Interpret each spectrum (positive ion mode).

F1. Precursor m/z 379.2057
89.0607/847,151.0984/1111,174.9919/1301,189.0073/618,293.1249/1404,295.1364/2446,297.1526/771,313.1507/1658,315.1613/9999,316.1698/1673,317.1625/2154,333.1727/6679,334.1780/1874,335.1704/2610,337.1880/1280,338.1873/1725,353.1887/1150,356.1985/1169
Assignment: Small ions: 151.0984 C7H11N4+, 89.0607 C4H9O2+. No confident formula. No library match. Eluted at 5.8 min.

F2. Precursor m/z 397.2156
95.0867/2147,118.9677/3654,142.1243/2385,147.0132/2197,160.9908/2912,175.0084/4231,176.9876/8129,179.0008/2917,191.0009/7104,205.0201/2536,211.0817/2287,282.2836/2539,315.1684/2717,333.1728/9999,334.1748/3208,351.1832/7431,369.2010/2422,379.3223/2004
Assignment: No confident formula. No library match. Eluted at 5.9 min.

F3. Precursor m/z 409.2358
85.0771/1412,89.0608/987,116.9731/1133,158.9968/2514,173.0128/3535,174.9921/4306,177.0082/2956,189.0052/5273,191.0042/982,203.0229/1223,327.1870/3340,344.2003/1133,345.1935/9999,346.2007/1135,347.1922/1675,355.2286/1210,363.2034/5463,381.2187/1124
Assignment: No confident formula. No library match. Eluted at 6.0 min.

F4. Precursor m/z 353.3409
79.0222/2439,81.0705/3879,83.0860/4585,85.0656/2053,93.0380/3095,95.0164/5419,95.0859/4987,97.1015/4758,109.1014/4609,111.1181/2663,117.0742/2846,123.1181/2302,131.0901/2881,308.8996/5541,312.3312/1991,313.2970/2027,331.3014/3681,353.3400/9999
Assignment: Small ions: 109.1014 C8H13+, 97.1015 C7H13+, 95.0859 C7H11+, 85.0656 C5H9O+, 83.0860 C6H11+, 81.0705 C6H9+. No confident formula. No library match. Eluted at 6.0 min.

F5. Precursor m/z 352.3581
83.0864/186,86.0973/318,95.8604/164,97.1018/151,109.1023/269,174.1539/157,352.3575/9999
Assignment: Best ion formula, uncertain: C23H46NO+. Confidence 0.51. Eluted at 6.6 min.
Assigned peaks: 83.0864 C6H11+; 86.0973 C5H12N+; 97.1018 C7H13+; 109.1023 C8H13+; 352.3575 precursor

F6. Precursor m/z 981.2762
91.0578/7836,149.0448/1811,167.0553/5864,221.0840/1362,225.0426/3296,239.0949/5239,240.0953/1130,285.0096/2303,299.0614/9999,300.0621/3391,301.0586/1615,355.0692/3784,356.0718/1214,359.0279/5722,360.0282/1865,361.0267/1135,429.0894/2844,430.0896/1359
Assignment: Reads as siloxane background ion. Confidence 0.95. Eluted at 6.7 min.

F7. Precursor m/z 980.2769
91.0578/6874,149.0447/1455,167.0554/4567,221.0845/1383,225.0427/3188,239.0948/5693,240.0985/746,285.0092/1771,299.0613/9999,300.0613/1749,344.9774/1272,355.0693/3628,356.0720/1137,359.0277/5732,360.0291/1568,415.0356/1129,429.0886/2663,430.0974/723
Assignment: Reads as siloxane background ion. Confidence 0.95. Eluted at 6.8 min.

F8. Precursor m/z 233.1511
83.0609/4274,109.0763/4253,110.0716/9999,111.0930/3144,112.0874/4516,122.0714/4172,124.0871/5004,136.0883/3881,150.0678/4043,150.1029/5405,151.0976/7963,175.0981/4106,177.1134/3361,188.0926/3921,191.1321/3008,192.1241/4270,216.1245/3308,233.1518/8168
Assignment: Best ion formula, uncertain: C11H17N6+. This spectrum alone may not be enough to confirm it. Confidence 0.78. Eluted at 7.1 min.
Assigned peaks: 83.0609 C4H7N2+ loss of C7H10N4; 109.0763 C6H9N2+ loss of C5H8N4; 110.0716 C5H8N3+ loss of C6H9N3; 112.0874 C5H10N3+ loss of C6H7N3; 122.0714 C6H8N3+ loss of C5H9N3; 124.0871 C6H10N3+ loss of C5H7N3; 136.0883 C7H10N3+ loss of C4H7N3; 150.1029 C8H12N3+ loss of C3H5N3; 151.0976 C7H11N4+ loss of C4H6N2; 175.0981 C9H11N4+ loss of C2H6N2; 192.1241 C9H14N5+ loss of C2H3N; 216.1245 C11H14N5+ loss of NH3; 233.1518 precursor

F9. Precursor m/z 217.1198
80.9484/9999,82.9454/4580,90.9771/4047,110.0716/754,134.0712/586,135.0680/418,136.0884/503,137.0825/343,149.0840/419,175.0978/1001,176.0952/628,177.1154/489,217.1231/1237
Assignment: Best ion formula, uncertain: C10H13N6+. This spectrum alone may not be enough to confirm it. Some main peaks are unassigned, so the spectrum may be mixed. Eluted at 7.7 min.

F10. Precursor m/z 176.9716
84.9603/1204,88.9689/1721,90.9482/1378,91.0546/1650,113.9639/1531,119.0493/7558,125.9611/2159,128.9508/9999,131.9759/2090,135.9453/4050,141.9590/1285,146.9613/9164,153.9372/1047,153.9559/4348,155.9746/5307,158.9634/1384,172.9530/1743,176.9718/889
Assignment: Reads as inorganic or metal-containing ion. Confidence 0.80. Eluted at 8.0 min.

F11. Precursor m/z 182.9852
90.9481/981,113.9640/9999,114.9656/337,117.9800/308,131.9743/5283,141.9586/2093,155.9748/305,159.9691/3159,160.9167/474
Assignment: Reads as inorganic or metal-containing ion. Confidence 0.80. Eluted at 9.0 min.

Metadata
Sample origin: Homo sapiens
MS platform: Q Exactive
Preparation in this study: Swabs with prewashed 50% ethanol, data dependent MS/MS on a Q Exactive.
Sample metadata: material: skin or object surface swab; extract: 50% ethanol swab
Data set: MS Group 4 Person 4.1 through 4.4
